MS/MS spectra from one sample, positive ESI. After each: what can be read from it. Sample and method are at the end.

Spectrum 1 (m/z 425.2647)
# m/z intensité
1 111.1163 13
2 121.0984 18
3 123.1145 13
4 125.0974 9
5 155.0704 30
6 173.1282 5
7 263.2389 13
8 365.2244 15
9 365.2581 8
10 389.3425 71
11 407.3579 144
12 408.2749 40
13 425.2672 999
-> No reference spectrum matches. No confident formula. Low-mass fragments fit 155.0704 C8H11O3+, 111.1163 C8H15+. Elutes at 2.2 min.

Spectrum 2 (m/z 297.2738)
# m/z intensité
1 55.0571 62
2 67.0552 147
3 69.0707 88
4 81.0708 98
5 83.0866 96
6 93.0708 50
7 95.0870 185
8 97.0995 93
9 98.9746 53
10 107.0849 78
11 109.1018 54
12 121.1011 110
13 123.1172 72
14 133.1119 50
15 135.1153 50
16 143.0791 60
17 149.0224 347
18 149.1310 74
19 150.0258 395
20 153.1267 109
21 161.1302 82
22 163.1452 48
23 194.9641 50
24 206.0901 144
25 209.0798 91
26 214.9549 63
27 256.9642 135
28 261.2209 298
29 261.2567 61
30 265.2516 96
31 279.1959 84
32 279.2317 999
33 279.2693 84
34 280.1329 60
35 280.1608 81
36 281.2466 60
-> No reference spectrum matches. No confident formula. Low-mass fragments fit 93.0708 C7H9+, 81.0708 C6H9+, 69.0707 C5H9+, 67.0552 C5H7+. Elutes at 2.9 min.

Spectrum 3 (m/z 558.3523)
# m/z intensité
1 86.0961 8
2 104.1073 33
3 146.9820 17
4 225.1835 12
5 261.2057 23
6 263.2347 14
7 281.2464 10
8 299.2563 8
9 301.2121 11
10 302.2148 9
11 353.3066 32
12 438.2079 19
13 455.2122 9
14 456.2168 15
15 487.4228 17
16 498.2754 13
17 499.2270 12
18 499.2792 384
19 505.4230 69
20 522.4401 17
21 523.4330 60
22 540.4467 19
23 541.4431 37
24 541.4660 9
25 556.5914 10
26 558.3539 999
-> A weak lead: LPC 19:1, C27H54NO7P, [M+Na]+. Estimated probability 0.58. Elutes at 2.2 min.
Peak formulas, by exact mass: 104.1073: C5H14NO+; 146.9820: C2H5NaO4P+; 261.2057: C14H29O4+; 499.2792: C24H45NaO7P+ (loss of C3H9N); 558.3539: C27H54NNaO7P+ precursor

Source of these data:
Organism: Homo sapiens
Study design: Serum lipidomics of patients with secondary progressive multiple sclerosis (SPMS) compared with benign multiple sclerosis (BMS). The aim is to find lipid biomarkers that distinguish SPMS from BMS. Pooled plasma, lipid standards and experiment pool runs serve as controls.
Preparation in this study: Serum lipid extraction.
Run details: material: serum; method: LC-QTOF positive mode; clinical group: secondary progressive multiple sclerosis
Study: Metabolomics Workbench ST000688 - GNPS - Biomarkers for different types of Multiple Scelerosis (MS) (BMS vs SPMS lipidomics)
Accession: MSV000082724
